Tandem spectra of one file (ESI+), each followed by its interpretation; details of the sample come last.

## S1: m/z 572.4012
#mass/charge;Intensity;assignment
131.0704;100;C6H11O3+
115.0753;31;C6H11O2+
117.0911;19;C6H13O2+
89.0598;17;C4H9O2+
133.0861;15;C6H13O3+
103.0754;15;C5H11O2+
140.0701;12;
189.1147;9;
132.0753;9;
177.1145;9;
97.0657;8;C6H9O+
447.3558;8;
199.1280;8;
87.0446;5;C4H7O2+
102.0683;4;
121.1027;4;
95.0864;4;C7H11+
80.0550;4;
91.0552;3;
175.1358;3;
235.1467;3;
93.0702;2;
Result: Ion C27H58NO11+, likely [M+NH4]+ of C27H54O11; structure open. A better scan would help confirm this. (p = 0.87). Retention 258 s.

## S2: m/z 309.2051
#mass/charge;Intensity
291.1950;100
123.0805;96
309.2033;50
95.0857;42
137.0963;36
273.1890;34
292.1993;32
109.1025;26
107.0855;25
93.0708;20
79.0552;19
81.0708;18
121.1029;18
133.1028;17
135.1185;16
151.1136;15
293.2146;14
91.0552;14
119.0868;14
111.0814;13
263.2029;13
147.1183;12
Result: Mass differences fit H2O to 291.1950. Ranked ion formulas (unconfirmed): C18H29O4+ (score 0.89, explains 53%). Under C18H29O4+: fragment formulas: 291.1950 C18H27O3+, 137.0963 C9H13O+, 123.0805 C8H11O+, 111.0814 C7H11O+, 107.0855 C8H11+, 95.0857 C7H11+, 93.0708 C7H9+, 91.0552 C7H7+, 81.0708 C6H9+, 79.0552 C6H7+. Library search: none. Retention 259 s.

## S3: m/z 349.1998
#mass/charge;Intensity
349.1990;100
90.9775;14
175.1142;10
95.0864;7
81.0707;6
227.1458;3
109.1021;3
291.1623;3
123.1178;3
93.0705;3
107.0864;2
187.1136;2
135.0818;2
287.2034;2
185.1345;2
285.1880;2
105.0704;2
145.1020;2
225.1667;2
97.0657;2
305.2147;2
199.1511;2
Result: Composition C20H29O5+; not identified further. A better scan would help confirm this. Retention 259 s.

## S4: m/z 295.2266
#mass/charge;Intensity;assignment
232.9282;100;
250.9385;64;
137.0597;56;C8H9O2+
121.1026;46;
81.0701;39;C6H9+
277.2202;33;
135.1168;32;C10H15+
95.0855;31;C7H11+
295.2307;30;
109.1013;29;C8H13+
93.0699;27;C7H9+
107.0856;26;C8H11+
277.1841;26;
204.9332;20;
133.1011;18;C10H13+
79.0544;18;C6H7+
139.1118;18;C9H15O+
133.0665;16;
84.9599;16;
97.1011;15;C7H13+
125.0962;15;C8H13O+
119.0869;14;
Result: Tentative composition C18H31O3+. (p = 0.56). Retention 263 s.

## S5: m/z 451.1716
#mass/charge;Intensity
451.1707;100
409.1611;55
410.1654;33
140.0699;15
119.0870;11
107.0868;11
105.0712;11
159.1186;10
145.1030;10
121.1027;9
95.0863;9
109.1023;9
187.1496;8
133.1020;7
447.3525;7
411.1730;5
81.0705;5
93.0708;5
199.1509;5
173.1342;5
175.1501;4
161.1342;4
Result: Tentative composition C24H28NaO7+. A better scan would help confirm this. Retention 264 s.

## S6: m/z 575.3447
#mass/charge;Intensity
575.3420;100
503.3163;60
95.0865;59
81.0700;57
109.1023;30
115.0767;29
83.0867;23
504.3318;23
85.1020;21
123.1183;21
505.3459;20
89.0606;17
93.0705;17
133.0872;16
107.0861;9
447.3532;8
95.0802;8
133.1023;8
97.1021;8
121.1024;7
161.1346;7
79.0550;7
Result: Tentative composition C26H55O11S+. The call may need more than this one scan. Retention 264 s.

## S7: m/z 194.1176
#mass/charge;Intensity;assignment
194.1176;100;precursor
135.0441;55;C8H7O2+
178.0499;22;
150.0551;16;C8H8NO2+
113.9637;14;
131.9744;7;
136.0474;5;
107.0491;4;C7H7O+
89.0599;2;
149.9615;2;
109.9586;2;
140.0710;1;
172.9777;1;
122.0601;1;
93.0700;1;
95.0490;1;
90.9478;1;
177.0545;1;
125.9648;1;
166.0508;1;
149.0594;1;
123.0441;1;
Result: Ion C11H16NO2+, likely [M+H]+ of C11H15NO2; structure open. (p = 0.74). Retention 265 s.

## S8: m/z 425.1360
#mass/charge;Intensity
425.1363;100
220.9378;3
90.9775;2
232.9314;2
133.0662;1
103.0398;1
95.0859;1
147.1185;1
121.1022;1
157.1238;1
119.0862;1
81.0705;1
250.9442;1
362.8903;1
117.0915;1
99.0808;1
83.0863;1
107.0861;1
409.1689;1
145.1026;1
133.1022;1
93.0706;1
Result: Fragments with one fitting formula: 119.0862 C9H11+, 117.0915 C6H13O2+, 107.0861 C8H11+, 103.0398 C4H7O3+, 99.0808 C6H11O+, 95.0859 C7H11+, 93.0706 C7H9+, 83.0863 C6H11+, 81.0705 C6H9+. No confident formula. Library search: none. Retention 266 s.

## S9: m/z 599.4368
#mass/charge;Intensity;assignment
117.0910;100;C6H13O2+
175.1330;27;C9H19O3+
115.0755;13;C6H11O2+
447.3467;12;
233.1750;8;C12H25O4+
118.0942;6;
101.0961;4;C6H13O+
99.0805;4;
448.3520;3;
176.1364;3;
97.0649;3;
81.0707;1;
251.1887;1;
87.0448;1;
116.0794;1;
Result: Tentatively PPG (10), CC(O)COC(C)COC(C)COC(C)COC(C)COC(C)COC(C)COC(C)COC(C)COC(C)CO (C30H62O11, [M+H]+). Likely class: Organooxygen compounds. (p = 0.51). Retention 266 s.
Candidates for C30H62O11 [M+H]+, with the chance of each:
- PPG (10), CC(O)COC(C)COC(C)COC(C)COC(C)COC(C)COC(C)COC(C)COC(C)COC(C)CO 0.51
- CC(O)COC(C)COC(C)COC(C)COC(C)COCC(C)OCC(C)OCC(C)OCC(C)OCC(C)O 0.09
- not listed 0.40

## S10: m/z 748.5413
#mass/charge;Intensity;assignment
133.0860;100;C6H13O3+
89.0598;51;C4H9O2+
191.1278;13;C9H19O4+
134.0893;6;
249.1734;4;
117.0923;3;
103.0766;3;
87.0449;3;
409.1693;2;
103.0398;2;
447.3538;2;
192.1328;2;
Result: Tentative composition C36H78NO14+. Likely class: Organooxygen compounds. (p = 0.53). Retention 267 s.

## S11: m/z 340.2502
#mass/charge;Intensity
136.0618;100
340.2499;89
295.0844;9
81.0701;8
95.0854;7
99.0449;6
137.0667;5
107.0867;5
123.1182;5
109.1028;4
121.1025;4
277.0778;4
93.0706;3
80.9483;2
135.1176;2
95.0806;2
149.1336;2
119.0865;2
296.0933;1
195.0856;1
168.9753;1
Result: Fragments with one fitting formula: 99.0449 C5H7O2+, 95.0854 C7H11+, 81.0701 C6H9+. No confident formula. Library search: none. Retention 268 s.

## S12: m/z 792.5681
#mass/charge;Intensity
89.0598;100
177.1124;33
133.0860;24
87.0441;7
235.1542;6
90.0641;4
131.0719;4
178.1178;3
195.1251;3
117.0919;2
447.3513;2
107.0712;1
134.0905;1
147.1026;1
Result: Fragments with one fitting formula: 89.0598 C4H9O2+, 87.0441 C4H7O2+. No confident formula. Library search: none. Retention 269 s.

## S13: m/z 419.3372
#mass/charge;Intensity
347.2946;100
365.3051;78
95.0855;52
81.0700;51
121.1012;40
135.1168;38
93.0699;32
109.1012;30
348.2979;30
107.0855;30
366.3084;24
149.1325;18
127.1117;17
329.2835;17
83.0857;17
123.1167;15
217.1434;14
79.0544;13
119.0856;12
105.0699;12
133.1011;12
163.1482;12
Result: Mass differences fit 3 H2O to 365.3051. Ranked ion formulas (unconfirmed): C23H47O6+ (score 0.67, explains 90%). Top candidate: [M+H]+ of C23H46O6. Under C23H47O6+: fragments: 365.3051 C23H41O3+, 347.2946 C23H39O2+, 329.2835 C23H37O+, 217.1434 C11H21O4+, 163.1482 C12H19+, 149.1325 C11H17+, 135.1168 C10H15+, 133.1011 C10H13+, 127.1117 C8H15O+, 123.1167 C9H15+, 121.1012 C9H13+, 119.0856 C9H11+, 109.1012 C8H13+, 107.0855 C8H11+, 105.0699 C8H9+, 95.0855 C7H11+, 93.0699 C7H9+, 83.0857 C6H11+, 81.0700 C6H9+, 79.0544 C6H7+. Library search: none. Retention 270 s.

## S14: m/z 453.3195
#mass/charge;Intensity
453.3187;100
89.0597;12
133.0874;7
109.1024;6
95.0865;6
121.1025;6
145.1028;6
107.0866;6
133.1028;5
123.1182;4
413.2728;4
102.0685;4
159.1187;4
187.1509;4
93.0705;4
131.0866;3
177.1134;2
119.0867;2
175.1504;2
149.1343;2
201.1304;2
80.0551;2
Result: Fragments with one fitting formula: 95.0865 C7H11+, 93.0705 C7H9+, 89.0597 C4H9O2+. No confident formula. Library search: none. Retention 272 s.

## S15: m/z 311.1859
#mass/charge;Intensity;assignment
209.1173;100;C12H17O3+
237.1120;82;C13H17O4+
210.1205;16;
255.1224;16;C13H19O5+
238.1154;14;
153.0546;9;C8H9O3+
293.1738;6;C17H25O4+
311.1864;5;precursor
111.0440;5;C6H7O2+
293.2100;5;
181.0492;4;C9H9O4+
191.1067;4;C12H15O2+
181.1216;4;
248.9007;3;
119.0490;3;
81.0701;3;
95.0856;3;
256.1249;2;
109.1010;2;
157.1013;2;
266.9108;2;
275.1995;2;
Result: Ion C17H27O5+, likely [M+H]+ of C17H26O5; structure open. (p = 0.87). Retention 274 s.

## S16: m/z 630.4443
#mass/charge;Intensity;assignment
131.0703;100;C6H11O3+
115.0755;18;C6H11O2+
103.0754;15;C5H11O2+
117.0911;11;C6H13O2+
189.1124;11;C9H17O4+
140.0702;8;
175.1351;7;
447.3536;7;
132.0751;7;
87.0448;6;C4H7O2+
89.0604;5;C4H9O2+
133.0870;5;
97.0654;3;
155.1009;2;
177.1140;2;
599.7350;2;
81.0707;2;
121.1365;2;
99.0810;2;
245.1601;2;
175.1504;2;
247.1579;1;
Result: Ion C30H64NO12+, likely [M+NH4]+ of C30H60O12; structure open. A better scan would help confirm this. (p = 0.88). Retention 274 s.
Candidates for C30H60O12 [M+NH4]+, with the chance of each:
- CC(O)COC(C)COC(C)COC(C)COC(C)COC(C)COC(C)COC(C)COC(C)COC(C)C(=O)O (in silico) 0.08
- CC(O)COC(C)COC(C)COC(C)COC(C)COC(C)COC(C)COC(C)COC(C)COCCC(=O)O 0.05
- not listed 0.87

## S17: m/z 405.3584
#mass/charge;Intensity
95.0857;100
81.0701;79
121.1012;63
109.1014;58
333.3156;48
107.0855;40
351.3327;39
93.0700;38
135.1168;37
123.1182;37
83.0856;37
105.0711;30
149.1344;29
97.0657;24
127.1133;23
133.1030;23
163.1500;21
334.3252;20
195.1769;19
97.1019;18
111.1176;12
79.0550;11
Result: Fragments with one fitting formula: 135.1168 C10H15+, 121.1012 C9H13+, 111.1176 C8H15+, 109.1014 C8H13+, 107.0855 C8H11+, 97.1019 C7H13+, 97.0657 C6H9O+, 95.0857 C7H11+, 93.0700 C7H9+, 83.0856 C6H11+, 81.0701 C6H9+, 79.0550 C6H7+. Ranked ion formulas (unconfirmed): C23H49O5+ (score 0.32, explains 62%). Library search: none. Retention 275 s.

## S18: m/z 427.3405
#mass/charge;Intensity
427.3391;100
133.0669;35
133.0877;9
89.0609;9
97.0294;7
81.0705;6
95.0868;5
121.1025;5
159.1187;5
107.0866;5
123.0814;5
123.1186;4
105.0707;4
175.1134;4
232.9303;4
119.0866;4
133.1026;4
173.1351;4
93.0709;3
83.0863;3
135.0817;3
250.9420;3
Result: Fragments with one fitting formula: 123.0814 C8H11O+, 105.0707 C8H9+, 97.0294 C5H5O2+, 83.0863 C6H11+, 81.0705 C6H9+. No confident formula. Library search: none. Retention 275 s.

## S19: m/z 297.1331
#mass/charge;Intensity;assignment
133.0648;100;C9H9O+
134.0682;12;
145.1012;10;C11H13+
232.9283;6;
250.9386;4;
105.0701;3;
129.0547;2;
83.0493;2;
81.0337;2;
107.0855;2;
123.0806;2;
111.0439;2;
204.9333;2;
151.0755;1;
84.9598;1;
297.1320;1;precursor
251.1786;1;
236.1561;1;
95.0855;1;
Result: Ion C15H21O6+, likely [M+H]+ of C15H20O6; structure open. (p = 0.86). Retention 275 s.

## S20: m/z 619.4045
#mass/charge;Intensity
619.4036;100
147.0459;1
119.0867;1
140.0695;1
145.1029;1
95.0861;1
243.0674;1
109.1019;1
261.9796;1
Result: Composition C30H60NaO11+; not identified further. This ion alone may not settle the call. Retention 276 s.

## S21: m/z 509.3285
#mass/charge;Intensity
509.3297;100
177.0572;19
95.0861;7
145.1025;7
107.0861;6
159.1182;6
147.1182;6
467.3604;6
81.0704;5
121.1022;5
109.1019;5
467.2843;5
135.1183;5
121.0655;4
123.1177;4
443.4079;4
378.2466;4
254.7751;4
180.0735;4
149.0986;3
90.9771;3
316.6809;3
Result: Tentative composition C32H45O5+. A better scan would help confirm this. Retention 276 s.

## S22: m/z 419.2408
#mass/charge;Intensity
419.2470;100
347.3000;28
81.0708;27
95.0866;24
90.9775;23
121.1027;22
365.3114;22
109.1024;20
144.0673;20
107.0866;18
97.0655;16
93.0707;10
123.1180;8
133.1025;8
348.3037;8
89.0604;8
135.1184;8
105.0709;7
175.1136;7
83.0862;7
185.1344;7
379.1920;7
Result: Fragments with one fitting formula: 105.0709 C8H9+, 97.0655 C6H9O+, 93.0707 C7H9+, 89.0604 C4H9O2+, 83.0862 C6H11+, 81.0708 C6H9+. No confident formula. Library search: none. Retention 278 s.

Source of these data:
Species: Zea mays
Instrument: Q-Exactive
Preparation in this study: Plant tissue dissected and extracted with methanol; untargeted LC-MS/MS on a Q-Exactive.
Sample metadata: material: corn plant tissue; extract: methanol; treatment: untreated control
Title: Corn-Bacillus Interaction V
